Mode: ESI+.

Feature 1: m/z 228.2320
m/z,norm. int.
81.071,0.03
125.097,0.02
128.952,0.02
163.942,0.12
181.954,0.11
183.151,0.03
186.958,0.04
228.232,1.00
Reads as inorganic or metal-containing ion. (p = 0.80). It comes off at 2.9 min.

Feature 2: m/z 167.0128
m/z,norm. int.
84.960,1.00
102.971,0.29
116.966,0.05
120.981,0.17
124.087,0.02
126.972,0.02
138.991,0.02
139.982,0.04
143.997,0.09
Reads as inorganic or metal-containing ion. (p = 0.80). It comes off at 2.9 min.

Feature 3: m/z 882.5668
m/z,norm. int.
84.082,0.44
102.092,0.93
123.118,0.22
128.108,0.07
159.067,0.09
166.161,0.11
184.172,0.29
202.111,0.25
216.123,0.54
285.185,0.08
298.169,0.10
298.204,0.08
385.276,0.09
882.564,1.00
Fragments with one fitting formula: 159.067 C8H7N4+, 102.092 C5H12NO+. Formula: undetermined. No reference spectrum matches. It comes off at 2.9 min.

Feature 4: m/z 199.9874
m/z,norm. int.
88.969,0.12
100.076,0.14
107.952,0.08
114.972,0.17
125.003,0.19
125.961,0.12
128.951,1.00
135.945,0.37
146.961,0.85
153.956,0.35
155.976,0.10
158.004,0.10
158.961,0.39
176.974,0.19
Reads as inorganic or metal-containing ion. (p = 0.80). It comes off at 2.9 min.

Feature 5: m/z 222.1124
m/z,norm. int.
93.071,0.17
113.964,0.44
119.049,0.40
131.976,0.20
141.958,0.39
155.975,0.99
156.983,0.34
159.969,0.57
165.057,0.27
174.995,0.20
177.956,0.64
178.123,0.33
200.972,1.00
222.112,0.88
Mass differences fit CO2 to 178.123, C5H7NO3 to 93.071. Composition C12H16NO3+; not identified further. A better scan would help confirm this. Much of the strong signal is not assigned to this ion. It comes off at 2.9 min.

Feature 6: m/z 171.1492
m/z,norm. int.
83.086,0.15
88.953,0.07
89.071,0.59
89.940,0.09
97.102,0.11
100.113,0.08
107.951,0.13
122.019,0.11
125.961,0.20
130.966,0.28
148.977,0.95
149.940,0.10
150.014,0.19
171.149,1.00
Composition C9H19N2O+; not identified further. A better scan would help confirm this. Much of the strong signal is not assigned to this ion. It comes off at 2.9 min.

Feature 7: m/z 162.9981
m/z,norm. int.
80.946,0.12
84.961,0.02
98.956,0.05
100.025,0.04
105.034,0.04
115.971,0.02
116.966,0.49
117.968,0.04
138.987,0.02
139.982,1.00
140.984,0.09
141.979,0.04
Reads as inorganic or metal-containing ion. (p = 0.80). It comes off at 2.9 min.

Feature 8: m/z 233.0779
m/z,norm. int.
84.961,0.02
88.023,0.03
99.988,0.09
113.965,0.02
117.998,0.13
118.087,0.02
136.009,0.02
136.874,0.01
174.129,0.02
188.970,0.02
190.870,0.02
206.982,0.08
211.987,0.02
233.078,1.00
Reads as inorganic or metal-containing ion. A better scan would help confirm this. (p = 0.78). It comes off at 2.9 min.

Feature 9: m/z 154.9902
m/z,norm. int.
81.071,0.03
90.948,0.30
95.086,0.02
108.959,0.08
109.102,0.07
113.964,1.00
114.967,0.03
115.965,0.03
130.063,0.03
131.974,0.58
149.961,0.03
Reads as inorganic or metal-containing ion. (p = 0.80). It comes off at 3.0 min.

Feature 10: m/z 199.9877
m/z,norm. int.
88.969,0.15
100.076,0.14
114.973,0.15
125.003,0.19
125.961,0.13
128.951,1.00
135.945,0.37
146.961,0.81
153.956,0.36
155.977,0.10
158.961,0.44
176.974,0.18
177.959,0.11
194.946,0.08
Reads as inorganic or metal-containing ion. (p = 0.80). It comes off at 3.0 min.

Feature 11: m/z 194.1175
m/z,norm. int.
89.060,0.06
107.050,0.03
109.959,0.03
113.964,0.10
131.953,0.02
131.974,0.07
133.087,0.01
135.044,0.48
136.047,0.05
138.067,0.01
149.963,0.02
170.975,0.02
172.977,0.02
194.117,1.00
Mass differences fit C3H9N to 135.044. Ion formula probably C11H16NO2+. (p = 0.85). It comes off at 3.0 min.
Structure candidates for C11H16NO2 [M]+, most likely first: (4-carboxyphenyl)methyl-trimethylazanium, C[N+](C)(C)Cc1ccc(C(=O)O)cc1 0.12; something else 0.88

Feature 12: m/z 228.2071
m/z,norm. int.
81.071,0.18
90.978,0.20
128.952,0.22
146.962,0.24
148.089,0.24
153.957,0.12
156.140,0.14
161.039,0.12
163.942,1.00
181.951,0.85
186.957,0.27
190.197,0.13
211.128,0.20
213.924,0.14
Ion formula probably C12H26N3O+. A better scan would help confirm this. It comes off at 3.0 min.

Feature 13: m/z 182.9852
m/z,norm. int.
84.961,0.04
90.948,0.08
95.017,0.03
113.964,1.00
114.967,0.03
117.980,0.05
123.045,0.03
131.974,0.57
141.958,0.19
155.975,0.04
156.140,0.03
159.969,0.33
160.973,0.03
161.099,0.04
Reads as inorganic or metal-containing ion. (p = 0.80). It comes off at 3.0 min.

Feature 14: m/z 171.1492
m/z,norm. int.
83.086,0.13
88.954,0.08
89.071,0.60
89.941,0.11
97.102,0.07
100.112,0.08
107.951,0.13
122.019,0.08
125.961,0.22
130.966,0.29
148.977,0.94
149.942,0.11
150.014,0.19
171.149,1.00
Composition C9H19N2O+; not identified further. A better scan would help confirm this. Much of the strong signal is not assigned to this ion. It comes off at 3.0 min.

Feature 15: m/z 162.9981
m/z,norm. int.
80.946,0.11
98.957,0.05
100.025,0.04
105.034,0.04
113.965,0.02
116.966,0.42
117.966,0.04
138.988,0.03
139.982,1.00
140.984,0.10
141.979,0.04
Reads as inorganic or metal-containing ion. (p = 0.80). It comes off at 3.0 min.

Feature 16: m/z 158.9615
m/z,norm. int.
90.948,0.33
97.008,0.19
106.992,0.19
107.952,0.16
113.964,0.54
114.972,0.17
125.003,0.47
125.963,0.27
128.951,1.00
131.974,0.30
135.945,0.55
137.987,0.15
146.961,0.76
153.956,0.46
Reads as inorganic or metal-containing ion. (p = 0.80). It comes off at 3.0 min.

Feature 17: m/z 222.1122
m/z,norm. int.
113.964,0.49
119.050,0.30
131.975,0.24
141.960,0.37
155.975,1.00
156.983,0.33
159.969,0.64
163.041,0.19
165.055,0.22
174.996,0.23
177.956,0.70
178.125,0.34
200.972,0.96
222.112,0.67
Composition C12H16NO3+; not identified further. A better scan would help confirm this. Much of the strong signal is not assigned to this ion. It comes off at 3.1 min.

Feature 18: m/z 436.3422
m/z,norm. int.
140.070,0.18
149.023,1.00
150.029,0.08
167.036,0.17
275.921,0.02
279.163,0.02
Ion formula probably C26H46NO4+. (p = 0.72). It comes off at 3.1 min.

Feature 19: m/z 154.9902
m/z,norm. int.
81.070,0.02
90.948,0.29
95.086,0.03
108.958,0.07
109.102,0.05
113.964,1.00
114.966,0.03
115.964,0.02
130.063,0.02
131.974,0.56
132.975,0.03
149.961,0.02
Reads as inorganic or metal-containing ion. (p = 0.80). It comes off at 3.1 min.

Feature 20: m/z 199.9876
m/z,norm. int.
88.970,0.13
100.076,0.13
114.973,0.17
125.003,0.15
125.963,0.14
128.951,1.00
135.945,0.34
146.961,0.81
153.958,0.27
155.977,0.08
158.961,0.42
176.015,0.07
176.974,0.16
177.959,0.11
Reads as inorganic or metal-containing ion. (p = 0.80). It comes off at 3.1 min.

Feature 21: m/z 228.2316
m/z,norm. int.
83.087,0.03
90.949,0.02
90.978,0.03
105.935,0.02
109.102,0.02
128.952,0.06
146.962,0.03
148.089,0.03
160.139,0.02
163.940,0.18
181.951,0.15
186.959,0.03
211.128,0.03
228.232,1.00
Reads as inorganic or metal-containing ion. (p = 0.80). It comes off at 3.1 min.

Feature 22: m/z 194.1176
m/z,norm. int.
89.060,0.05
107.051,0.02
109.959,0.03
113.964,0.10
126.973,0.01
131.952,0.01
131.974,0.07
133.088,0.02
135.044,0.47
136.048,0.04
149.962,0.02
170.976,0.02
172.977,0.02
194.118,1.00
Mass differences fit C3H9N to 135.044. Composition C11H16NO2+; not identified further. A better scan would help confirm this. (p = 0.98). It comes off at 3.1 min.

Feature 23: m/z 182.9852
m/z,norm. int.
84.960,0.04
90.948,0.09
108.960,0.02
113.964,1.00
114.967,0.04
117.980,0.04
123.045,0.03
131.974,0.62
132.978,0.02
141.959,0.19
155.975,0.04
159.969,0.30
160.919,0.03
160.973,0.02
Reads as inorganic or metal-containing ion. (p = 0.80). It comes off at 3.1 min.

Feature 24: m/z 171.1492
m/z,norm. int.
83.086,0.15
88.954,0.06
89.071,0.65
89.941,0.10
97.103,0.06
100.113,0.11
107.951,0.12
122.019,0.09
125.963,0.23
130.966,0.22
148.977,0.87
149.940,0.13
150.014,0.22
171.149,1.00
Composition C9H19N2O+; not identified further. A better scan would help confirm this. It comes off at 3.1 min.

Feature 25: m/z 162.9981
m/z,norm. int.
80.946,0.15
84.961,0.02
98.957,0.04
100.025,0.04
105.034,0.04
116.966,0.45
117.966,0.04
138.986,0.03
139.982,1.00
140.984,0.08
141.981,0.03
Reads as inorganic or metal-containing ion. (p = 0.80). It comes off at 3.1 min.

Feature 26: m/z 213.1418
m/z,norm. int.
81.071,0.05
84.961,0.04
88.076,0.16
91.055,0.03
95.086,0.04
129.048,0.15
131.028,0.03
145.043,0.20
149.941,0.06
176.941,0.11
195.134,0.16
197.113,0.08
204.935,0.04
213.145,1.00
Fragments with one fitting formula: 95.086 C7H11+, 81.071 C6H9+. Formula: undetermined. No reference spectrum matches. It comes off at 3.1 min.

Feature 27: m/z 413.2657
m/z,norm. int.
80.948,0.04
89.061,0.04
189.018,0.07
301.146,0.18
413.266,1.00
Composition C24H38NaO4+; not identified further. It comes off at 3.1 min.

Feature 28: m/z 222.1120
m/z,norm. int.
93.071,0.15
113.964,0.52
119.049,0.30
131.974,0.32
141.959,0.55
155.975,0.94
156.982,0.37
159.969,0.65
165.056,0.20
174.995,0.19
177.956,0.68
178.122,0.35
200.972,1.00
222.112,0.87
Mass differences fit CO2 to 178.122. Composition C12H16NO3+; not identified further. A better scan would help confirm this. Much of the strong signal is not assigned to this ion. It comes off at 3.1 min.

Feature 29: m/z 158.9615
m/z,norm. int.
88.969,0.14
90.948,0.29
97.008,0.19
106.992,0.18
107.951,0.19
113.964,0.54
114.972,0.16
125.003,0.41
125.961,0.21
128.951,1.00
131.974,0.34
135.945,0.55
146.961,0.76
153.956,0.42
Reads as inorganic or metal-containing ion. (p = 0.80). It comes off at 3.2 min.

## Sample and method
Listed for the study as a whole: Homo sapiens, environmental samples
MS platform: Orbitrap (Q-Exactive)
Study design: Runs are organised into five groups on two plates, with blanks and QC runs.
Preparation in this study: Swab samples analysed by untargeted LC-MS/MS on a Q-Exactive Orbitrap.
Material: swab
Accession: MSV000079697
